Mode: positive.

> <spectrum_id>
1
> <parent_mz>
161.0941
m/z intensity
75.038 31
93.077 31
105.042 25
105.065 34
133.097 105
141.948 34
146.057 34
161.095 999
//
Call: Ion formula C11H13O+; adduct and structure open. Possibly formed in the source. RT = 239 s

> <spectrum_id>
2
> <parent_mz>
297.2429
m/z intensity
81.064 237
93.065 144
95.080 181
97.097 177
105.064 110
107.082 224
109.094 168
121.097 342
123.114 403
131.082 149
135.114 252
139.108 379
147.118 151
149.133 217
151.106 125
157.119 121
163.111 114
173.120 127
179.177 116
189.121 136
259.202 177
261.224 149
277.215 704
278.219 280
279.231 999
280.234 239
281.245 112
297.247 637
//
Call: Mass differences fit H2O to 279.231. By mass alone: 149.133 C11H17+. No formula scored well. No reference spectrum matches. RT = 224 s

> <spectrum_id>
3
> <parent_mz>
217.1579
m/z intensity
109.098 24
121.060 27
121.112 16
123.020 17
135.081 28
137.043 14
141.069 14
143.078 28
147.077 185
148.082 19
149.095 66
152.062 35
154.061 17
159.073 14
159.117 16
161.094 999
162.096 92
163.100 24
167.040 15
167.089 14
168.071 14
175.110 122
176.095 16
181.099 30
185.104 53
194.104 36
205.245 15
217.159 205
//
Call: Mass differences fit C3H6 to 175.110, C4H8 to 161.094. No formula scored well. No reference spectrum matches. RT = 239 s

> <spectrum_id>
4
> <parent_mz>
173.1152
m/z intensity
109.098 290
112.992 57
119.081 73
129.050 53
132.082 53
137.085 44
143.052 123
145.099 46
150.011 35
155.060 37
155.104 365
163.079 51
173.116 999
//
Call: Mass differences fit H2O to 155.104, CH2O2 + H2O to 109.098. No formula scored well. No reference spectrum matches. RT = 247 s

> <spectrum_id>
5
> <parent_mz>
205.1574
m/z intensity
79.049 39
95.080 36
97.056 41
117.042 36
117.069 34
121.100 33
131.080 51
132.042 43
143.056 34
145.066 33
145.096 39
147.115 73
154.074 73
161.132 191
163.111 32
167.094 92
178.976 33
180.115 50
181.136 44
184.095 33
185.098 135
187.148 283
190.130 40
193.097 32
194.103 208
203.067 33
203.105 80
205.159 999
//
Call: Tentative composition C14H21O+. RT = 206 s

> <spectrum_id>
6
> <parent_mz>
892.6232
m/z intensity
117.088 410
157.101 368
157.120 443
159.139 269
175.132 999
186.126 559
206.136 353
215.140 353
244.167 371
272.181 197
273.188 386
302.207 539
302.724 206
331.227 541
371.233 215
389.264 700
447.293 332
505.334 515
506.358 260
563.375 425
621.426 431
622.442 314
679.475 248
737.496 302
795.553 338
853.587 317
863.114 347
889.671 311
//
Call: By mass alone: 159.139 C9H19O2+, 157.101 C12H13+. No formula scored well. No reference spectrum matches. RT = 406 s

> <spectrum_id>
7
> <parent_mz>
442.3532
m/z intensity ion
83.079 21
145.096 34
171.115 50 C13H15+
175.145 26
185.131 29
187.146 29
188.127 999 C9H18NO3+
189.132 87
206.137 280 C9H20NO4+
213.165 75 C16H21+
235.168 29
267.217 24
280.233 25
312.324 24
313.296 23
339.301 22
355.321 25
363.300 25
379.332 41
389.179 22
411.330 23
422.333 26
423.359 47
424.369 26
425.342 111
427.325 29
427.352 54
442.348 343 C25H48NO5+ precursor
//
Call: Ion C25H48NO5+, likely [M+H]+ of C25H47NO5; structure open. This scan alone may not settle the call. Estimated probability 0.90. RT = 314 s

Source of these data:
Organism or sample type: Homo sapiens
Acquired on: maXis
Material: skin
Clinical group: healthy
Dataset: DrugMetabolism
MassIVE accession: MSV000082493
